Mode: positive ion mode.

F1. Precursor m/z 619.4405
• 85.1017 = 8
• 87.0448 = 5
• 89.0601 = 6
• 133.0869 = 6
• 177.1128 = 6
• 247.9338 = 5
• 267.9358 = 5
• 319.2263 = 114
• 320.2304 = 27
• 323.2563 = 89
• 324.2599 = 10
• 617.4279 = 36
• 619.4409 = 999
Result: Likely formula C31H64O10 ([M+Na]+, ion C31H64NaO10+). Class: Organooxygen compounds. Another ion of the same compound would help confirm this. Confidence 0.72. tR 355 s.

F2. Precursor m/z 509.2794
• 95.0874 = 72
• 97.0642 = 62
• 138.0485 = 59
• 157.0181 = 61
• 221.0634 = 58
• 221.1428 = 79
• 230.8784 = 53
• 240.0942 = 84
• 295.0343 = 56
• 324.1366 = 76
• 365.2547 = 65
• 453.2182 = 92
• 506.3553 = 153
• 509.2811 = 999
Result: Best ion formula, uncertain: C29H43NaO4P+. Another ion of the same compound would help confirm this. tR 410 s.

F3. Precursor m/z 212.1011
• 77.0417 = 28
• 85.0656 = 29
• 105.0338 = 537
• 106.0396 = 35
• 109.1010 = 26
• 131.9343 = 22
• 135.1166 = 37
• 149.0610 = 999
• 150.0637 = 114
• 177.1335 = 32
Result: [M+H]+ of C11H14O4, probably 2-(2-Hydroxyethoxy)ethyl benzoate, O=C(OCCOCCO)c1ccccc1. Class: Benzene and substituted derivatives. What was isolated is the M+1 isotope of that ion. Confidence 0.71. tR 198 s.

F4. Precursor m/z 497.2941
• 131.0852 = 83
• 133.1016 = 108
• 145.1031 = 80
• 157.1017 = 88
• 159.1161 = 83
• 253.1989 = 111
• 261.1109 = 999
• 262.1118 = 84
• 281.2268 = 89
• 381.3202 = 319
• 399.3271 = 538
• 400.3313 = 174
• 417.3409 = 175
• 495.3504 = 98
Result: The ion is C27H45O6S+. tR 219 s.

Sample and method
Species: Homo sapiens
Mass spectrometer: maXis
Cesarean delivery: No
Clinical group: rotavirus vaccine responder
Treatment: antibiotic use: Never
Extract: 90% ethanol
Material: stool
Study: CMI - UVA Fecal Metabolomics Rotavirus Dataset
